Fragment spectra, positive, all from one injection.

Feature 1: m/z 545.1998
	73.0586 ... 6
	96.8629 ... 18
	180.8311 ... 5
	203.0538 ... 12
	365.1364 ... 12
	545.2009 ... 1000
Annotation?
Ion formula C26H34NaO11+; adduct and structure open.

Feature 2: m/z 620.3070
	93.0708 ... 71 C7H9+
	98.0973 ... 213 C6H12N+
	107.0861 ... 114 C8H11+
	130.0871 ... 51 C6H12NO2+
	135.1174 ... 49 C10H15+
	144.1024 ... 1000 C7H14NO2+
	163.0395 ... 472 C9H7O3+
What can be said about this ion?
Ion formula probably C32H46NO11+. Another ion of the same compound would help confirm this.

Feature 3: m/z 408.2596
	81.8741 ... 72
	96.8611 ... 642
	109.1017 ... 67 C8H13+
	133.1020 ... 81 C10H13+
	149.1330 ... 76 C11H17+
	175.1491 ... 310 C13H19+
	193.1596 ... 263 C13H21O+
	211.1699 ... 1000 C13H23O2+
	215.1101 ... 78
	246.1205 ... 98
	398.2672 ... 85
Annotation?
Ion C19H38NO8+, likely [M+NH4]+ of C19H34O8; structure open.
Ranked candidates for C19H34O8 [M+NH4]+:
  12% CC(C=CC1C(C)C(O)C(O)CC1(C)C)OC1OC(CO)C(O)C(O)C1O
  7% CC1CCC2(CC(C)(C)C(OC3OC(CO)C(O)C(O)C3O)CC2(C)O)O1
  6% 7-Megastigmene-3,6,9-triol 9-glucoside, CC(C=CC1(O)C(C)CC(O)CC1(C)C)OC1OC(CO)C(O)C(O)C1O
  75% something else
